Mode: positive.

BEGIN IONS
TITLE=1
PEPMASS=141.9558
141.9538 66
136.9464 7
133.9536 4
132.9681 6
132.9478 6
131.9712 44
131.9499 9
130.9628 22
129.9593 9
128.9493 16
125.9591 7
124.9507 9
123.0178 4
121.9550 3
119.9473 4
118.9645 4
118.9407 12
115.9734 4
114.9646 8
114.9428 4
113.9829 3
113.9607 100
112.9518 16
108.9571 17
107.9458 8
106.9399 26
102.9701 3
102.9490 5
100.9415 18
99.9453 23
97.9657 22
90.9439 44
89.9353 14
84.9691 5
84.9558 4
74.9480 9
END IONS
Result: Likely inorganic or metal-containing ion. Confidence 0.80. RT 7.6 min.

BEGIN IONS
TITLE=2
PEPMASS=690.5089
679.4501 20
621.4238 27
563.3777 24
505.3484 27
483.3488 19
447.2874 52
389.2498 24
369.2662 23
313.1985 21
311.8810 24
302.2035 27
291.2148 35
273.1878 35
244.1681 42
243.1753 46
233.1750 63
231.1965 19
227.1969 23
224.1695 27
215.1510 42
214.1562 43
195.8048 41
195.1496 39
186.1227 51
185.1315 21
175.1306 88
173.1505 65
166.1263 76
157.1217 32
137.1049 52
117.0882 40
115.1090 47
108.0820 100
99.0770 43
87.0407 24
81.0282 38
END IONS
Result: Small ions: 108.0820 C7H10N+. No confident formula. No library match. RT 6.8 min.

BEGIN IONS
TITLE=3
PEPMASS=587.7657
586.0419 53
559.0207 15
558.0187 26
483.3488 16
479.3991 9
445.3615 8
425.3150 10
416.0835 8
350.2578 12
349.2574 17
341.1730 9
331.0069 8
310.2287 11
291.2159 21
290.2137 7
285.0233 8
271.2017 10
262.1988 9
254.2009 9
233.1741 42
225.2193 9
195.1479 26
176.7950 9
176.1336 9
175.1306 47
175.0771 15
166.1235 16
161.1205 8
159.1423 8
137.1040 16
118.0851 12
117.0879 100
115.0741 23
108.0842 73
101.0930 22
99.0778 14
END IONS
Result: Small ions: 166.1235 C10H16NO+, 118.0851 C5H12NO2+. No confident formula. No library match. RT 6.9 min.

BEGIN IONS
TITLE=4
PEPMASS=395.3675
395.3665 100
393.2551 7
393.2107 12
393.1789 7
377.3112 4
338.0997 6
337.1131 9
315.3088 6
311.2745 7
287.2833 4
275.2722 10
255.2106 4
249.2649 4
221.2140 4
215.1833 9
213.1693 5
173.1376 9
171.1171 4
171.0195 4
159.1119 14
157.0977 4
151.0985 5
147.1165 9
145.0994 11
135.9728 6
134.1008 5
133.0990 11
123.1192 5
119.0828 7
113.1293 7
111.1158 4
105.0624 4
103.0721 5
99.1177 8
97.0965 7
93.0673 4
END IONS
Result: Tentative composition C29H47+. A better scan would help confirm this. RT 6.7 min.

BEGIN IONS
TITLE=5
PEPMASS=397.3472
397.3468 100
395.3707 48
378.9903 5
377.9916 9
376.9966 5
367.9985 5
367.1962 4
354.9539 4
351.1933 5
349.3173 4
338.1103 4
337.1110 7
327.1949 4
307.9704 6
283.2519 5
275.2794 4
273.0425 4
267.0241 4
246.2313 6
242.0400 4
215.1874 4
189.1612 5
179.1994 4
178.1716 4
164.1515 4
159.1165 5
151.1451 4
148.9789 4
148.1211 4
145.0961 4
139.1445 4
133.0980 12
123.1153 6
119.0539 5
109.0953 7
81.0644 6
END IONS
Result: Composition C28H45O+; not identified further. A better scan would help confirm this. RT 6.9 min.

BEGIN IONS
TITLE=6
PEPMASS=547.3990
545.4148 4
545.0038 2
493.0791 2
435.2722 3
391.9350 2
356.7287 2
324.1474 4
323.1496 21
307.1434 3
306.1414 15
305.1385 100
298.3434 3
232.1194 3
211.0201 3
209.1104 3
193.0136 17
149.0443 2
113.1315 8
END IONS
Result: Peaks explained: 323.1496 C17H23O6+, 305.1385 C17H21O5+, 193.0136 C9H5O5+. C33H55O6+; most likely C33H54O6 as [M+H]+. No structure assigned. Class: Benzene and substituted derivatives. Confidence 0.94. RT 7.2 min.
Ranked candidates for C33H54O6 [M+H]+: Tris(2-ethylhexyl)trimellitate, CCCCC(CC)COC(=O)c1ccc(C(=O)OCC(CC)CCCC)c(C(=O)OCC(CC)CCCC)c1 30%; trioctyl benzene-1,2,4-tricarboxylate, CCCCCCCCOC(=O)c1ccc(C(=O)OCCCCCCCC)c(C(=O)OCCCCCCCC)c1 14%; tris(6-methylheptyl) benzene-1,2,4-tricarboxylate, CC(C)CCCCCOC(=O)c1ccc(C(=O)OCCCCCC(C)C)c(C(=O)OCCCCCC(C)C)c1 9%; trioctan-2-yl benzene-1,2,4-tricarboxylate, CCCCCCC(C)OC(=O)c1ccc(C(=O)OC(C)CCCCCC)c(C(=O)OC(C)CCCCCC)c1 4%; other 43%

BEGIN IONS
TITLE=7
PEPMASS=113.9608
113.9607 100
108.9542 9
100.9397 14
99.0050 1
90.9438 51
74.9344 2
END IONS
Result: Likely inorganic or metal-containing ion. Confidence 0.80. RT 7.5 min.

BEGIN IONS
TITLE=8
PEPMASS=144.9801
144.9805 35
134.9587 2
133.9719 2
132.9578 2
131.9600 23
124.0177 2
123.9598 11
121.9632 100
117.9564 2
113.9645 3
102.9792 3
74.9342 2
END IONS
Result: Likely inorganic or metal-containing ion. Confidence 0.80. RT 7.5 min.

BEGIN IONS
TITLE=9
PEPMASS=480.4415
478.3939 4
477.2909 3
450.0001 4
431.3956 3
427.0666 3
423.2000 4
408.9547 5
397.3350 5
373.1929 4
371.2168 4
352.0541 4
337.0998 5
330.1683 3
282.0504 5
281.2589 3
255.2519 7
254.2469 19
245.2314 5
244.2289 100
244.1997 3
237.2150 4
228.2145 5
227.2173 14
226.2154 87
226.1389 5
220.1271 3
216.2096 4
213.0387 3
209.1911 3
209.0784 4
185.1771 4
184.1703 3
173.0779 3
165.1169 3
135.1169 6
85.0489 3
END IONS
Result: Tentative composition C30H58NO3+. A better scan would help confirm this. RT 6.6 min.

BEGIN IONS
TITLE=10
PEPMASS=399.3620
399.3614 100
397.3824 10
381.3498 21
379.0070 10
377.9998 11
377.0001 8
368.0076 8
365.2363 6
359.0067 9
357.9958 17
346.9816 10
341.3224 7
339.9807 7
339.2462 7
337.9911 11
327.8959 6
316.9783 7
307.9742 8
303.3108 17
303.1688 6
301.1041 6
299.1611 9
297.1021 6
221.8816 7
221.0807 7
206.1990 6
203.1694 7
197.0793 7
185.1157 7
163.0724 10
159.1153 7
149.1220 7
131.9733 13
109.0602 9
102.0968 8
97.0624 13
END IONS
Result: Mass differences fit H2O to 381.3498. Tentative composition C28H47O+. RT 7.0 min.

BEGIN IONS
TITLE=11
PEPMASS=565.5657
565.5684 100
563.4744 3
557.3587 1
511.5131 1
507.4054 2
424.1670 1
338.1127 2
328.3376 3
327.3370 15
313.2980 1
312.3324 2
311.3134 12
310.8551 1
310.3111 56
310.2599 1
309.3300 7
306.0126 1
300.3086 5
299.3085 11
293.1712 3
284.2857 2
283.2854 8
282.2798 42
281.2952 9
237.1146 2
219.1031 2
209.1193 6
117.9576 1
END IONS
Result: [M+H]+ of C36H72N2O2; probably N-[2-(hexadecanoylamino)ethyl]octadecanamide, CCCCCCCCCCCCCCCCCC(=O)NCCNC(=O)CCCCCCCCCCCCCCC or a near isomer. Confidence 0.71. RT 7.4 min.
Ranked candidates for C36H72N2O2 [M+H]+: N-[2-(hexadecanoylamino)ethyl]octadecanamide, CCCCCCCCCCCCCCCCCC(=O)NCCNC(=O)CCCCCCCCCCCCCCC 71%; other 29%

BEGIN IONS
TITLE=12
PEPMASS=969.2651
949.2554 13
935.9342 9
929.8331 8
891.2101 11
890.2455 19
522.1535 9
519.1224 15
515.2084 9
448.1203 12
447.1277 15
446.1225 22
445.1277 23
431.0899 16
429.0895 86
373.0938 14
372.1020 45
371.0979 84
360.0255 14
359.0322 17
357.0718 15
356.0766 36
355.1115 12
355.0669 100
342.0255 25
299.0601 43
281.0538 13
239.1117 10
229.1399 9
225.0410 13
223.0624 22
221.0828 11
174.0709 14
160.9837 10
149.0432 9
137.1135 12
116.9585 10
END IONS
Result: Mass differences fit HF to 949.2554, C6H6 to 891.2101. No confident formula. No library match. RT 7.3 min.

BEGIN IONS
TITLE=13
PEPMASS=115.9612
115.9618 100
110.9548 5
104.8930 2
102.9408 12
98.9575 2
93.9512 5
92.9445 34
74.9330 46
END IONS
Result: Likely inorganic or metal-containing ion. A better scan would help confirm this. Confidence 0.78. RT 7.5 min.

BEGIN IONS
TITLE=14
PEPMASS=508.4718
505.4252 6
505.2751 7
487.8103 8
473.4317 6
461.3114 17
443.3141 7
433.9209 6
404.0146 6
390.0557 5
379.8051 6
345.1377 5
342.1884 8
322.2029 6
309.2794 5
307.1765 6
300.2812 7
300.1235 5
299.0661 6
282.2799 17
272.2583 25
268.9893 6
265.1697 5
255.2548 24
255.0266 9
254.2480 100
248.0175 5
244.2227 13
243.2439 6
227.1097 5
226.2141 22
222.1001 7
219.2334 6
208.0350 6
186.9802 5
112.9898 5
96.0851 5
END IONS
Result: Main product ions: 272.2583 C16H34NO2+, 254.2480 C16H32NO+. Likely the lipid Cer 32:1;O3 (C32H63NO4, [M+H-H2O]+). Confidence 0.75. RT 7.1 min.

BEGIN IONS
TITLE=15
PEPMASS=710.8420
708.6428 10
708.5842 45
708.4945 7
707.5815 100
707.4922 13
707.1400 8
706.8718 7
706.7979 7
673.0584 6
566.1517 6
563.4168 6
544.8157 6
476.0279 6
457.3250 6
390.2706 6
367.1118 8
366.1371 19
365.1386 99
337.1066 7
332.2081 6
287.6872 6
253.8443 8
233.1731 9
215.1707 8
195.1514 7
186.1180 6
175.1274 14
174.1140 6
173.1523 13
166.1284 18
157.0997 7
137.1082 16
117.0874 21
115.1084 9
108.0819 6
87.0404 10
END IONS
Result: Small ions: 137.1082 C8H13N2+, 108.0819 C7H10N+. No confident formula. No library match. RT 7.0 min.

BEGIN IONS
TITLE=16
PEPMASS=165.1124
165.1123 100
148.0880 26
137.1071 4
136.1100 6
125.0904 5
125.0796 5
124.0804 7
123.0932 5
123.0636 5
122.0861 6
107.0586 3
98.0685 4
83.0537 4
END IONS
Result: Composition C8H13N4+; not identified further. A better scan would help confirm this. RT 7.5 min.

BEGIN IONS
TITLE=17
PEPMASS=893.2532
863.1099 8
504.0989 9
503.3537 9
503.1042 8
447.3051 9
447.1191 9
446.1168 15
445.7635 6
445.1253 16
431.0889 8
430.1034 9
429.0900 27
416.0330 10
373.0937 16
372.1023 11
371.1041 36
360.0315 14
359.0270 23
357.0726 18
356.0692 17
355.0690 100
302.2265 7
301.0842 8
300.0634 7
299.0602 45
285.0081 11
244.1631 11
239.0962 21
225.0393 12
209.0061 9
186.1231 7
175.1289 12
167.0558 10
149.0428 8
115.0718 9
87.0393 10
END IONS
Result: Likely siloxane background ion. Confidence 0.95. RT 6.8 min.

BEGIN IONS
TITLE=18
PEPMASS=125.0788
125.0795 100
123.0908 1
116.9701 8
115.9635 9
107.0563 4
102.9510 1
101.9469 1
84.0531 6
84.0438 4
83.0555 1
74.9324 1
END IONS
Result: Likely inorganic or metal-containing ion. Confidence 0.80. RT 7.5 min.

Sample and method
Organism or sample type: Homo sapiens
MS platform: maXis
Study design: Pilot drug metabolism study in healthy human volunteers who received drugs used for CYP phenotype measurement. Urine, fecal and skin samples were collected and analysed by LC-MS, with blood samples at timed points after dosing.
Clinical group: healthy
Material: skin
Dataset: DrugMetabolism
Tags: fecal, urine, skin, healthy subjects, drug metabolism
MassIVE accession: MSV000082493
